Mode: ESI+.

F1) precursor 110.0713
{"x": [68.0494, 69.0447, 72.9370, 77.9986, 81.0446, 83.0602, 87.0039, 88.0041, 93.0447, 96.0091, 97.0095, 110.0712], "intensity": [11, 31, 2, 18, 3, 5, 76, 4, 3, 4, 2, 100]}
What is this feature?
Ion formula probably C5H8N3+. Retention time: 1.0 min.

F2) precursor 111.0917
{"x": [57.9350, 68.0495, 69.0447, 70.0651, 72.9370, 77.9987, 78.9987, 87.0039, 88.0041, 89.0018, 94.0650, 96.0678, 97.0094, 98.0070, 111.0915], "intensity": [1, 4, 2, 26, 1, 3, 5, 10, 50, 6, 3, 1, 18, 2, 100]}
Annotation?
The ion is C6H11N2+. Retention time: 1.0 min.

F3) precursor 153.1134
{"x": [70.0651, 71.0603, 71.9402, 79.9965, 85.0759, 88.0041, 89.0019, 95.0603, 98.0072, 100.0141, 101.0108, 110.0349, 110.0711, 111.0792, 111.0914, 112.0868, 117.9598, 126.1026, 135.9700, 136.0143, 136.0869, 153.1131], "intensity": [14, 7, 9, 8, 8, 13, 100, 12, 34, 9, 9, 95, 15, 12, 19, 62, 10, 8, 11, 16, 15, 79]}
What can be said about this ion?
Ion formula probably C7H13N4+. Retention time: 1.0 min.

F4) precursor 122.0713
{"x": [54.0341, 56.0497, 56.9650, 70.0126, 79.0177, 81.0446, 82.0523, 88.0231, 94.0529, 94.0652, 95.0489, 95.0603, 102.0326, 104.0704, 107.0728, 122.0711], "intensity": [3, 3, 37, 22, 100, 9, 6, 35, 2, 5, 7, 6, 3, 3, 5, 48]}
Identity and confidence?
Ion C6H8N3+, likely [M+H]+ of C6H7N3; structure open. This scan alone may not settle the call. Confidence 0.83. Retention time: 1.0 min.
Peak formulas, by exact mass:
- 79.0177 C3HN3+•
- 81.0446 C4H5N2+ (C2H3N lost)
- 95.0603 C5H7N2+ (HCN lost)
- 122.0711 C6H8N3+ (precursor)

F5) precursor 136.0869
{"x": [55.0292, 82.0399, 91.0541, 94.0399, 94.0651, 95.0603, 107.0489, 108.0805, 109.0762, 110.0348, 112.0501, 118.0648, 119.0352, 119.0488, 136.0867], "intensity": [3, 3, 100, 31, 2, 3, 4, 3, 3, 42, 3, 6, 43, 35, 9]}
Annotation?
The ion is C7H10N3+. This scan alone may not settle the call. Retention time: 1.0 min.

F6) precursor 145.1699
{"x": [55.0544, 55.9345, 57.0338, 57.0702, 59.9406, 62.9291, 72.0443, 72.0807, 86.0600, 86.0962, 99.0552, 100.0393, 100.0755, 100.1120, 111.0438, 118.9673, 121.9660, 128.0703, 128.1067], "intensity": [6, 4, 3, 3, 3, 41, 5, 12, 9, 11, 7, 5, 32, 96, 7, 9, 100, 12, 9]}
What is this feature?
Ion formula probably C8H21N2+. Some main peaks are unassigned, so the spectrum may be mixed. Retention time: 1.0 min.

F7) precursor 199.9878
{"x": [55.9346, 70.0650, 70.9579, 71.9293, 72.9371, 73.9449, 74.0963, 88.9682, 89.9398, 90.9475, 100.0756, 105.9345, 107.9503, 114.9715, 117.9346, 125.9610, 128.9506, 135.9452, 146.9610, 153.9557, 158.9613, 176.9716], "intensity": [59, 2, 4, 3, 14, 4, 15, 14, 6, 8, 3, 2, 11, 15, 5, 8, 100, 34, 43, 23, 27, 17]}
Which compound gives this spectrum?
Reads as inorganic or metal-containing ion. Confidence 0.80. Retention time: 1.1 min.

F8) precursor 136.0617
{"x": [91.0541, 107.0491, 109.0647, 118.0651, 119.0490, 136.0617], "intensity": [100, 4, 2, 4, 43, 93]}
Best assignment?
The ion is C5H6N5+. Retention time: 1.1 min.

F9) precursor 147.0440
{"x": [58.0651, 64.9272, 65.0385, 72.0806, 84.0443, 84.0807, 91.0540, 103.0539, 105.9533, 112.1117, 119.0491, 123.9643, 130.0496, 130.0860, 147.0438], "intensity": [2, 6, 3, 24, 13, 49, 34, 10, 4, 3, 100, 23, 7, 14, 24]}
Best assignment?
Mass differences fit CO to 119.0491. Small ions: 103.0539 C8H7+, 91.0540 C7H7+, 84.0807 C5H10N+, 84.0443 C4H6NO+, 72.0806 C4H10N+. Commonly read as 91.0540 (benzyl or tropylium), 84.0807 (lysine or pipecolate immonium), though other structures fit. Retention time: 1.1 min.

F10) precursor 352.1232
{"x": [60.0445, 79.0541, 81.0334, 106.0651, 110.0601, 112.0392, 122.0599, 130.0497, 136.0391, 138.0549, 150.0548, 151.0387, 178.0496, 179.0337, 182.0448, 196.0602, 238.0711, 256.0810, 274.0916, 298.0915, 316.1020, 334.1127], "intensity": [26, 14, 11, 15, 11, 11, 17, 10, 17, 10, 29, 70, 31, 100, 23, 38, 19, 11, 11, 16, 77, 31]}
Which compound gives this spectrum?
Tentatively N-Acetyl-9-O-acetylneuraminic acid, CC(=O)NC1C(O)CC(O)(C(=O)O)OC1C(O)C(O)COC(C)=O or a related isomer (C13H21NO10, [M+H]+). Class: Organooxygen compounds. Confidence 0.51. Retention time: 1.1 min.
Chance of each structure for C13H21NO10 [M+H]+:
- N-Acetyl-9-O-acetylneuraminic acid, CC(=O)NC1C(O)CC(O)(C(=O)O)OC1C(O)C(O)COC(C)=O (0.38)
- 7-O-Acetyl-N-acetylneuraminic acid, CC(=O)NC1C(O)CC(O)(C(=O)O)OC1C(OC(C)=O)C(O)CO (0.07)
- CC(=O)OCC(O)C(O)C1OC(O)(C(=O)O)CC(O)(C(C)=O)C1N (0.04)
- CC(=O)NC1C(OC(C)=O)CC(O)(C(=O)O)OC1C(O)C(O)CO (0.04)
- none of these (0.47)
Peak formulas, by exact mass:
- 60.0445 C2H6NO+
- 79.0541 C6H7+
- 81.0334 C5H5O+
- 106.0651 C7H8N+
- 110.0601 C6H8NO+
- 112.0392 C5H6NO2+
- 122.0599 C7H8NO+
- 130.0497 C5H8NO3+
- 136.0391 C7H6NO2+
- 138.0549 C7H8NO2+
- 150.0548 C8H8NO2+
- 151.0387 C8H7O3+
- 178.0496 C9H8NO3+
- 179.0337 C9H7O4+
- 182.0448 C8H8NO4+
- 238.0711 C11H12NO5+
- 256.0810 C11H14NO6+ (C2H8O4 lost)
- 274.0916 C11H16NO7+ (C2H6O3 lost)
- 298.0915 C13H16NO7+ (3 H2O lost)
- 316.1020 C13H18NO8+ (2 H2O lost)
- 334.1127 C13H20NO9+ (H2O lost)

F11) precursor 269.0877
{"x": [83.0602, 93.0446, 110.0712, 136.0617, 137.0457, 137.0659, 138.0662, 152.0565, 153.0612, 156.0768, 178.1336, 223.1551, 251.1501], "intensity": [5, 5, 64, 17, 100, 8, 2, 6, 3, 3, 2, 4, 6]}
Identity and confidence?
[M+H]+ of C10H12N4O5, probably Inosine, O=c1nc[nH]c2c1ncn2C1OC(CO)C(O)C1O. Class: Purine nucleosides. Confidence 0.85. Retention time: 1.1 min.
Chance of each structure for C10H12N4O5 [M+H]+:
- Inosine, O=c1nc[nH]c2c1ncn2C1OC(CO)C(O)C1O (0.85)
- Allopurinol riboside, OCC1OC(n2ncc3c(O)ncnc32)C(O)C1O (0.07)
- none of these (0.08)
Peak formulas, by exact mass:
- 83.0602 C4H7N2+
- 93.0446 C5H5N2+
- 110.0712 C5H8N3+
- 136.0617 C4H10NO4+
- 137.0457 C5H5N4O+ from *n1cnc2c(=O)nc[nH]c21
- 152.0565 C4H10NO5+

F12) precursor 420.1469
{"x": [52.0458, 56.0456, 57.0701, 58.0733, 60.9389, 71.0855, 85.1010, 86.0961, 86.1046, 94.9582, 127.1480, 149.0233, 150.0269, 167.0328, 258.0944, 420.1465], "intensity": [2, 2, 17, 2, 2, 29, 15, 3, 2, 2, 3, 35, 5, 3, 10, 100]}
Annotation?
Ion C15H27NNaO11+, likely [M+Na]+ of C15H27NO11; structure open. This ion alone may not settle the call. Confidence 0.81. Retention time: 1.1 min.
Peak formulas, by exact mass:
- 57.0701 C4H9+
- 71.0855 C5H11+
- 85.1010 C6H13+
- 86.0961 C5H12N+
- 127.1480 C9H19+
- 149.0233 C8H5O3+
- 258.0944 C9H17NNaO6+
- 420.1465 C15H27NNaO11+ (precursor)

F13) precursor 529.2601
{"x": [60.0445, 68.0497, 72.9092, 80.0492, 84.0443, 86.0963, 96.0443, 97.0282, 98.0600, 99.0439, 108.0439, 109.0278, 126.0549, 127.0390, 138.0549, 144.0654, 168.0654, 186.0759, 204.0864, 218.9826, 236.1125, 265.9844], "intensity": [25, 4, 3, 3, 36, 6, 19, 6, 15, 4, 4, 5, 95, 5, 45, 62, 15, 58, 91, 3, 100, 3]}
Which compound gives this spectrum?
Small ions: 144.0654 C6H10NO3+, 86.0963 C5H12N+, 84.0443 C4H6NO+, 60.0445 C2H6NO+. Commonly read as 84.0443 (glutamate or glutamine fragment), though other structures fit. Retention time: 1.1 min.

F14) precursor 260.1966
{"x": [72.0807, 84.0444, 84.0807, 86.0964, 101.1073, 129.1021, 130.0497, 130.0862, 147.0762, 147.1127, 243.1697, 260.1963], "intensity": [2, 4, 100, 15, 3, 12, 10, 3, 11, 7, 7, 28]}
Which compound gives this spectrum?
Tentatively H-Lys-Leu-OH, CC(C)CC(NC(=O)C(N)CCCCN)C(=O)O or a related isomer (C12H25N3O3, [M+H]+). Confidence 0.56. Retention time: 1.1 min.
Chance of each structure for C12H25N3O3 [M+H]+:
- H-Lys-Leu-OH, CC(C)CC(NC(=O)C(N)CCCCN)C(=O)O (0.56)
- Lysyl-Isoleucine, CCC(C)C(NC(=O)C(N)CCCCN)C(=O)O (0.04)
- none of these (0.40)
Peak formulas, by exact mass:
- 84.0444 C4H6NO+
- 84.0807 C5H10N+
- 86.0964 C5H12N+
- 129.1021 C6H13N2O+
- 130.0497 C5H8NO3+
- 147.0762 C5H11N2O3+
- 147.1127 C6H15N2O2+
- 243.1697 C12H23N2O3+ (NH3 lost)
- 260.1963 C12H26N3O3+ (precursor)

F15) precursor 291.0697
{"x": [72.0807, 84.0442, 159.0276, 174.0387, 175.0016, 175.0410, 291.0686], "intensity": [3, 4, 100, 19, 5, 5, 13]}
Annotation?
Tentatively Inosine, O=c1nc[nH]c2c1ncn2C1OC(CO)C(O)C1O (C10H12N4O5, [M+Na]+). This ion alone may not settle the call. Confidence 0.65. Retention time: 1.1 min.
Peak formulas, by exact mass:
- 159.0276 C5H4N4NaO+
- 291.0686 C10H12N4NaO5+ (precursor)

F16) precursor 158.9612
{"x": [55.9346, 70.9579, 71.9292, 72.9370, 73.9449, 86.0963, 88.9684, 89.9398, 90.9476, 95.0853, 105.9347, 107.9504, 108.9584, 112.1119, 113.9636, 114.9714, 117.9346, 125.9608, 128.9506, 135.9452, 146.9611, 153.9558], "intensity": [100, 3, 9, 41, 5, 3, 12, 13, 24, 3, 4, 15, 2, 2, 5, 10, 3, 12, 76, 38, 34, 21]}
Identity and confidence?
Reads as inorganic or metal-containing ion. Confidence 0.80. Retention time: 1.1 min.

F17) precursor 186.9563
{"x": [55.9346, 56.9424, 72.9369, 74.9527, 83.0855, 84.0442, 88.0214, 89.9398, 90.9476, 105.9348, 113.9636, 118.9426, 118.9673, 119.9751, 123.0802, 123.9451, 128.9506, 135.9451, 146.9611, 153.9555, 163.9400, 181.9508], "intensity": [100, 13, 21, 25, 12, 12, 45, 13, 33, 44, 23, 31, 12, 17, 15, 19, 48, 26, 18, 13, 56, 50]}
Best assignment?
Reads as inorganic or metal-containing ion. Confidence 0.80. Retention time: 1.2 min.

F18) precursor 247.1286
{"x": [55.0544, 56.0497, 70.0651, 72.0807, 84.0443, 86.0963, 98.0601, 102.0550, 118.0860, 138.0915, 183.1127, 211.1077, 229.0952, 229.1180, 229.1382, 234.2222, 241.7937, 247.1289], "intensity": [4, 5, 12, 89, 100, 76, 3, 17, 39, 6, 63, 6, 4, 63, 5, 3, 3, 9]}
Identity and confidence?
Tentatively H-glu-val-oh, CC(C)C(NC(=O)C(N)CCC(=O)O)C(=O)O or a related isomer (C10H18N2O5, [M+H]+). Class: Carboxylic acids and derivatives. Confidence 0.66. Retention time: 1.2 min.
Chance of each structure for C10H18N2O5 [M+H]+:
- H-glu-val-oh, CC(C)C(NC(=O)C(N)CCC(=O)O)C(=O)O (0.66)
- gamma-glutamylvaline, CC(C)C(NC(=O)CCC(N)C(=O)O)C(=O)O (0.04)
- none of these (0.30)
Peak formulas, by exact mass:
- 56.0497 C3H6N+
- 70.0651 C4H8N+
- 72.0807 C4H10N+
- 84.0443 C4H6NO+
- 86.0963 C5H12N+
- 102.0550 C4H8NO2+
- 118.0860 C5H12NO2+
- 138.0915 C8H12NO+
- 183.1127 C9H15N2O2+ (CH2O2 + H2O lost)
- 211.1077 C10H15N2O3+ (2 H2O lost)
- 229.1180 C10H17N2O4+ (H2O lost)
- 247.1289 C10H19N2O5+ (precursor)

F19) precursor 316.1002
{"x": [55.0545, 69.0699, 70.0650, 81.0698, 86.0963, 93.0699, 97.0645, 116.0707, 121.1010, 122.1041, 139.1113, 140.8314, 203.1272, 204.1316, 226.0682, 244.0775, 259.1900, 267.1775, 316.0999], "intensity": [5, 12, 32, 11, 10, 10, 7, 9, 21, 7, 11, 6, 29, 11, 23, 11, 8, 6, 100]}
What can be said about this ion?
Tentatively N-Acetylmuramic Acid, CC(=O)NC1C(O)OC(CO)C(O)C1OC(C)C(=O)O (C11H19NO8, [M+Na]+). Class: Organooxygen compounds. Confidence 0.61. Retention time: 1.2 min.
Chance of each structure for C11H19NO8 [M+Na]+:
- N-Acetylmuramic Acid, CC(=O)NC1C(O)OC(CO)C(O)C1OC(C)C(=O)O (0.81)
- none of these (0.19)
Peak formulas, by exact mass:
- 55.0545 C4H7+
- 69.0699 C5H9+
- 70.0650 C4H8N+
- 81.0698 C6H9+
- 86.0963 C5H12N+
- 93.0699 C7H9+
- 97.0645 C6H9O+
- 116.0707 C5H10NO2+
- 121.1010 C9H13+
- 139.1113 C9H15O+
- 203.1272 C10H19O4+
- 226.0682 C8H13NNaO5+ (C3H6O3 lost)
- 316.0999 C11H19NNaO8+ (precursor)

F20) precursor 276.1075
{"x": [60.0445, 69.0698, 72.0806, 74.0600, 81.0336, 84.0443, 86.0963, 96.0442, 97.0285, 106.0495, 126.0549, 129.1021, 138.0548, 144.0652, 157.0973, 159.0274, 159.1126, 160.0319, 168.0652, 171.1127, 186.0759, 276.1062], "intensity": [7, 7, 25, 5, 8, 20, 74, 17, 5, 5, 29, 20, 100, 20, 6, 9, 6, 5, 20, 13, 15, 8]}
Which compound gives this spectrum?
Tentatively N-Acetylmuramic Acid, CC(=O)NC1C(O)OC(CO)C(O)C1OC(C)C(=O)O (C11H19NO8, [M+H-H2O]+). Class: Organooxygen compounds. Confidence 0.61. Retention time: 1.2 min.
Chance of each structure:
- N-Acetylmuramic Acid, CC(=O)NC1C(O)OC(CO)C(O)C1OC(C)C(=O)O as [M+H-H2O]+ (0.68)
- CC(O)=NC1C2OCC(O2)C(O)C1OC(C)C(=O)O as [M+H]+ (0.18)
- none of these (0.14)
Peak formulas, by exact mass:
- 60.0445 C2H6NO+
- 69.0698 C5H9+
- 72.0806 C4H10N+
- 74.0600 C3H8NO+
- 81.0336 C5H5O+
- 84.0443 C4H6NO+
- 86.0963 C5H12N+
- 96.0442 C5H6NO+
- 97.0285 C5H5O2+
- 106.0495 C3H8NO3+
- 126.0549 C6H8NO2+
- 138.0548 C7H8NO2+
- 144.0652 C6H10NO3+
- 168.0652 C8H10NO3+
- 186.0759 C8H12NO4+ (C3H6O3 lost)
- 276.1062 C11H18NO7+ (precursor)

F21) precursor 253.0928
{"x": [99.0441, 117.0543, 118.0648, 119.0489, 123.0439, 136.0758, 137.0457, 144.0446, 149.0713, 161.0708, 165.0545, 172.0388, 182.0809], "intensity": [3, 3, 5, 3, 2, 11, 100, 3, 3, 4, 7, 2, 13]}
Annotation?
[M+H]+ of C10H12N4O4, probably Deoxyinosine, O=c1[nH]cnc2c1ncn2C1CC(O)C(CO)O1. Class: Purine nucleosides. Confidence 0.73. Retention time: 1.2 min.
Chance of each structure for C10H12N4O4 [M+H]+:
- Deoxyinosine, O=c1[nH]cnc2c1ncn2C1CC(O)C(CO)O1 (0.73)
- none of these (0.27)
Peak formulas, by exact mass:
- 118.0648 C8H8N+
- 136.0758 C8H10NO+
- 137.0457 C5H5N4O+ from *n1cnc2c(=O)[nH]cnc21
- 182.0809 C9H12NO3+ (CHN3O lost)

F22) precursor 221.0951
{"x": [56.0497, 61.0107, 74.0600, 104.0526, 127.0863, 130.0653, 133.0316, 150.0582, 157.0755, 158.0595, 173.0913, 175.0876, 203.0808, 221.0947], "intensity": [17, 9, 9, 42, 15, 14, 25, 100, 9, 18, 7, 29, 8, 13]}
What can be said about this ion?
Tentatively Alanyl-methionine, CSCCC(NC(=O)C(C)N)C(=O)O or a related isomer (C8H16N2O3S, [M+H]+). Class: Carboxylic acids and derivatives. Confidence 0.68. Retention time: 1.2 min.
Chance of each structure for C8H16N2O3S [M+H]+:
- Alanyl-methionine, CSCCC(NC(=O)C(C)N)C(=O)O (0.68)
- none of these (0.32)
Peak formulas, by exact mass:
- 56.0497 C3H6N+
- 61.0107 C2H5S+
- 74.0600 C3H8NO+
- 104.0526 C4H10NS+
- 127.0863 C6H11N2O+ (C2H6O2S lost)
- 133.0316 C5H9O2S+ (C3H8N2O lost)
- 150.0582 C5H12NO2S+ (C3H5NO lost)
- 173.0913 C7H13N2O3+ (CH4S lost)
- 221.0947 C8H17N2O3S+ (precursor)

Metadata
Species: Mus musculus
Instrument: Q Exactive
Data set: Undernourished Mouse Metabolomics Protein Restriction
